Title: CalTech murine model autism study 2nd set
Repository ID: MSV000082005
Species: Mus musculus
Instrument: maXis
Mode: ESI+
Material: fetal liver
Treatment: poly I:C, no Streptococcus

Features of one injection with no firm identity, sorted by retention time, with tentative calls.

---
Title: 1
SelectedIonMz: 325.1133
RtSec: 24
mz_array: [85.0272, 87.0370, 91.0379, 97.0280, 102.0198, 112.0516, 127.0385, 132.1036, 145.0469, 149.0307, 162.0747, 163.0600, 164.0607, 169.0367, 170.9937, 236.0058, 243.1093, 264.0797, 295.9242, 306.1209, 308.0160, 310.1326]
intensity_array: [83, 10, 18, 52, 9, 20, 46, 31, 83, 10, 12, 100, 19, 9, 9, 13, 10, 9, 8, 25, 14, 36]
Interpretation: Composition C12H21O10+; not identified further.

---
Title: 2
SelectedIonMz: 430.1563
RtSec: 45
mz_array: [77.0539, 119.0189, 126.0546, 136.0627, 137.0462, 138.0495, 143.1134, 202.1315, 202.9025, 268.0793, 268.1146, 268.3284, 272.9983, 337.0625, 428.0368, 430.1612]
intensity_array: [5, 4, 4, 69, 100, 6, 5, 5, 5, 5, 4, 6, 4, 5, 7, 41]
ann: [null, null, "C6H8NO2+", null, "C5H5N4O+", null, null, null, null, null, "C8H18N3O7+", null, "C8H5N2O9+", null, null, "precursor"]
Interpretation: Likely formula C16H23N5O9 ([M+H]+, ion C16H24N5O9+). Confidence 0.75.
Structure candidates for C16H23N5O9 [M+H]+, most likely first: Nc1ncnc2c1ncn2C1OC(CO)C(OC2OC(CO)C(O)C(O)C2O)C1O, p=9%; Nc1ncnc2c1ncn2C1OC(COC2OC(CO)C(O)C(O)C2O)C(O)C1O (in silico), p=4%; none of these, p=87%

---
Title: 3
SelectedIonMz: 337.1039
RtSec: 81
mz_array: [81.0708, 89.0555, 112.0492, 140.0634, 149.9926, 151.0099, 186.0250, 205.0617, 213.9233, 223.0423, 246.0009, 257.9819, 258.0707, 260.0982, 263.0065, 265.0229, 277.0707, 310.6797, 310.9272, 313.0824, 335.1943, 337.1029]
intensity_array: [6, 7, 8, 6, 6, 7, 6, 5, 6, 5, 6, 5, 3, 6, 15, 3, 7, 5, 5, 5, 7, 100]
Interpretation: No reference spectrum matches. Formula: undetermined. Losses from the precursor: C5H8O4 to 205.0617. Fragments with one fitting formula: 81.0708 C6H9+.

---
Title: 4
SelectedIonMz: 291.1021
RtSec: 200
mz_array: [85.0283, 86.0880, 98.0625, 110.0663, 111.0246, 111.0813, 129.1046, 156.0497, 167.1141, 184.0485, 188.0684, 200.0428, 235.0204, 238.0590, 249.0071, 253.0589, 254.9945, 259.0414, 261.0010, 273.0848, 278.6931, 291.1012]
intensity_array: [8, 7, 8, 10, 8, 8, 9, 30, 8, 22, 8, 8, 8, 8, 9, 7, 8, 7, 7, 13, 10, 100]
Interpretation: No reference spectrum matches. Formula: undetermined. Fragments with one fitting formula: 111.0813 C7H11O+, 85.0283 C4H5O2+.

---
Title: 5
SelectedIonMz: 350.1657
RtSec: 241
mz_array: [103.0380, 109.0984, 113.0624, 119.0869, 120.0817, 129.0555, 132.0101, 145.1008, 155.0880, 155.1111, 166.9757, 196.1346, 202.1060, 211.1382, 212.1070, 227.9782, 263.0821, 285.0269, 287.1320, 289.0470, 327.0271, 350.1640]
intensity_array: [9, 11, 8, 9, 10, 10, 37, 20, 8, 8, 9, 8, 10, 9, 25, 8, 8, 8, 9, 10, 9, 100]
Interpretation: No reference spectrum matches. Formula: undetermined. Fragments with one fitting formula: 145.1008 C11H13+, 129.0555 C6H9O3+, 120.0817 C8H10N+, 103.0380 C4H7O3+.

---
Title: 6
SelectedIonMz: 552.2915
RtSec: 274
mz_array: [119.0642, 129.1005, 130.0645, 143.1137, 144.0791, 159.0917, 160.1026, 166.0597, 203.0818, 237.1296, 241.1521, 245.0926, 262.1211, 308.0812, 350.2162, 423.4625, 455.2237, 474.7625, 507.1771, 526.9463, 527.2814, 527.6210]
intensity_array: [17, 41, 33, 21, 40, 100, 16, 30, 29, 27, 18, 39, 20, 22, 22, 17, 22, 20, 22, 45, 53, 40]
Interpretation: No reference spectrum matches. Formula: undetermined. Fragments with one fitting formula: 159.0917 C10H11N2+, 130.0645 C9H8N+.

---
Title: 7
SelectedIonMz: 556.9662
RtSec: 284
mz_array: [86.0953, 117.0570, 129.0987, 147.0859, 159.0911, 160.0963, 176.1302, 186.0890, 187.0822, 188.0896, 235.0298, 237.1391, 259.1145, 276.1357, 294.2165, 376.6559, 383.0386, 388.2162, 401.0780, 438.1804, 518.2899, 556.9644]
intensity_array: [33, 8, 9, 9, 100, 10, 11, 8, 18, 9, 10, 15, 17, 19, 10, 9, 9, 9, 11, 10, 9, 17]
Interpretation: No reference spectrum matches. Formula: undetermined. Fragments with one fitting formula: 159.0911 C10H11N2+, 86.0953 C5H12N+.

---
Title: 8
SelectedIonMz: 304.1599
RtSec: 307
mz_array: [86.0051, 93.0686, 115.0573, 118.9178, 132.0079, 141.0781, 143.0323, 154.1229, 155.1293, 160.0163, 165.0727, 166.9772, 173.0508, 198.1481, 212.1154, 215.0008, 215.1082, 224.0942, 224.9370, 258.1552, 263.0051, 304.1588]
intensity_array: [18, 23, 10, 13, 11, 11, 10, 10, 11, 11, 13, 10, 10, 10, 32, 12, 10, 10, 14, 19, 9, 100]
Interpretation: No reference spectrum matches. Formula: undetermined. Losses from the precursor: CH2O2 to 258.1552. Fragments with one fitting formula: 154.1229 C9H16NO+.
